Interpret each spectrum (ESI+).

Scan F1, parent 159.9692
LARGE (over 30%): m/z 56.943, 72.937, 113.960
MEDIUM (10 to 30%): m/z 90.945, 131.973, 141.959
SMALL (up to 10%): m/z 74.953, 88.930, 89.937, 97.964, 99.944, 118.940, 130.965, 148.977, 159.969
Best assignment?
Reads as inorganic or metal-containing ion. Confidence 0.80. It comes off at 57 s.

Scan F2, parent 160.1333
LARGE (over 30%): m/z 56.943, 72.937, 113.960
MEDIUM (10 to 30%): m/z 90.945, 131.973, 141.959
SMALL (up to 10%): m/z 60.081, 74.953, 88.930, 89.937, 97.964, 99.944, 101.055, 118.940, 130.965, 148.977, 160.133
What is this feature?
Tentative composition C8H18NO2+. Some main peaks are unassigned, so the spectrum may be mixed. It comes off at 59 s.

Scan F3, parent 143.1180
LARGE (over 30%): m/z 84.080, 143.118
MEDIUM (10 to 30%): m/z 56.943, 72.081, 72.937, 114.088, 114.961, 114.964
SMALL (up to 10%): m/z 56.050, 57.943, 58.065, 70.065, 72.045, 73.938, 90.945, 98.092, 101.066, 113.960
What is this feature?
Tentative composition C7H15N2O+. The call may need more than this one scan. Confidence 0.84. It comes off at 59 s.

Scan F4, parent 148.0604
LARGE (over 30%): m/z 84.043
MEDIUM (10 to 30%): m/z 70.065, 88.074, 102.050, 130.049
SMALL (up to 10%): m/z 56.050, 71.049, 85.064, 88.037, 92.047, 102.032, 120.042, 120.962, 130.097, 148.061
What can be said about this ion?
Fragments: 130.049 C5H8NO3+, 84.043 C4H6NO+, 70.065 C4H8N+. Tentatively glutamic acid, NC(CCC(=O)O)C(=O)O (C5H9NO4, [M+H]+). Confidence 0.65. It comes off at 56 s.
Ranked candidates for C5H9NO4 [M+H]+: glutamic acid, NC(CCC(=O)O)C(=O)O: 0.65; N-acetylserine, CC(=O)NC(CO)C(=O)O: 0.04; none of these: 0.31

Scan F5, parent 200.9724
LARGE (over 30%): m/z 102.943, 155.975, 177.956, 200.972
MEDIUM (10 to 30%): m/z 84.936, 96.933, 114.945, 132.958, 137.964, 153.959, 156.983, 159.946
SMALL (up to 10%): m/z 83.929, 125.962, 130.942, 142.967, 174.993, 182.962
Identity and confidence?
Reads as inorganic or metal-containing ion. Confidence 0.80. It comes off at 58 s.

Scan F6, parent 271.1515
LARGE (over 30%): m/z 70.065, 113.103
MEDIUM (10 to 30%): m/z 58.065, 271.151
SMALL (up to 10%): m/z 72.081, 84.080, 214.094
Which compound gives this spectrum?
Tentative composition C10H19N6O3+. The call may need more than this one scan. Confidence 0.70. It comes off at 55 s.

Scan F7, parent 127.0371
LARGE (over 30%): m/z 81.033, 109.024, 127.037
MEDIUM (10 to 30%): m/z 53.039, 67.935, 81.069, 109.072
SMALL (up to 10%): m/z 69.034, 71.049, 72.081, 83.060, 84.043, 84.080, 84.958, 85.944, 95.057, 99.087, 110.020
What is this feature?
Low-mass fragments fit 81.033 C5H5O+. It comes off at 60 s.

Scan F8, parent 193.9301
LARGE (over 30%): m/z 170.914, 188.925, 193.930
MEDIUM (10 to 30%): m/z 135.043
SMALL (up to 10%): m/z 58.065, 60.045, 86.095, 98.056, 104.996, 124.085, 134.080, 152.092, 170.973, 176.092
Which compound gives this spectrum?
Reads as inorganic or metal-containing ion. Confidence 0.80. It comes off at 58 s.

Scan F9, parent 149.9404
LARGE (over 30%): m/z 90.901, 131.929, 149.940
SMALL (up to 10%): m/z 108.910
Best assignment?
Reads as inorganic or metal-containing ion. Confidence 0.80. It comes off at 56 s.

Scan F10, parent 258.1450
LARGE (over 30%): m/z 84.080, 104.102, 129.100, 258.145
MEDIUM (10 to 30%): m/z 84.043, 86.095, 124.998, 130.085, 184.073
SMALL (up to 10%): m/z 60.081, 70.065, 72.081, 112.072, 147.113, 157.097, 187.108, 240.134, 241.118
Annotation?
Losses from the precursor: C5H7NO3 to 129.100. Low-mass fragments fit 130.085 C6H12NO2+. It comes off at 56 s.

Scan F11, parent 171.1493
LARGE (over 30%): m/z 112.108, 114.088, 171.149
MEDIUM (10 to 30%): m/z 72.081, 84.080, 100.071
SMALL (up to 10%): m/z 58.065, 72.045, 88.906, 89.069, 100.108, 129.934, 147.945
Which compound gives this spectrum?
Peaks explained: 84.080 C5H10N+, 72.081 C4H10N+, 72.045 C3H6NO+, 58.065 C3H8N+. Likely formula C9H18N2O ([M+H]+, ion C9H19N2O+). It comes off at 56 s.

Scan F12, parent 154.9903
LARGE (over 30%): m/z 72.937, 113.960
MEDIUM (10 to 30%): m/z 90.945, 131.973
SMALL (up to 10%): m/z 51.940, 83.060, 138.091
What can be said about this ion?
Reads as inorganic or metal-containing ion. Confidence 0.80. It comes off at 55 s.

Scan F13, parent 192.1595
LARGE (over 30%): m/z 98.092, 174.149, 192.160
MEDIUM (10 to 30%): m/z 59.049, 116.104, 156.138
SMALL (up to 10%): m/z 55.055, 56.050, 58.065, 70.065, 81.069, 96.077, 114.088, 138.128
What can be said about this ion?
Tentative composition C9H22NO3+. The call may need more than this one scan. It comes off at 60 s.

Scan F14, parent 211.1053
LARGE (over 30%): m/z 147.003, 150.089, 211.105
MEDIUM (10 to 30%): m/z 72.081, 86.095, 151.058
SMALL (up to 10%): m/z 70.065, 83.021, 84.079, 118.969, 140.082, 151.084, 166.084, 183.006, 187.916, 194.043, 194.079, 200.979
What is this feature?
Ion formula C8H16N2NaO3+; adduct and structure open. Another ion of the same compound would help confirm this. It comes off at 61 s.

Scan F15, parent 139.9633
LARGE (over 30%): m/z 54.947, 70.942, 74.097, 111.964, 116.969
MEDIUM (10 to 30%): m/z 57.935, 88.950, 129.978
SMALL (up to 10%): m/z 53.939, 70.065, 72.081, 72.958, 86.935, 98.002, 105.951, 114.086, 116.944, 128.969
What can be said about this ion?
Reads as inorganic or metal-containing ion. Confidence 0.80. It comes off at 58 s.

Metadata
Sample origin: Caenorhabditis elegans
Instrument: Q Exactive HF
Preparation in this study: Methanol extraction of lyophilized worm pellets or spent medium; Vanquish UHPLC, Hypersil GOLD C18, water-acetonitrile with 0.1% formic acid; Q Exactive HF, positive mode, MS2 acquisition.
Genotype: cest-33 mutant
Method: positive ion mode
Material: worm body (endo-metabolome)
Project: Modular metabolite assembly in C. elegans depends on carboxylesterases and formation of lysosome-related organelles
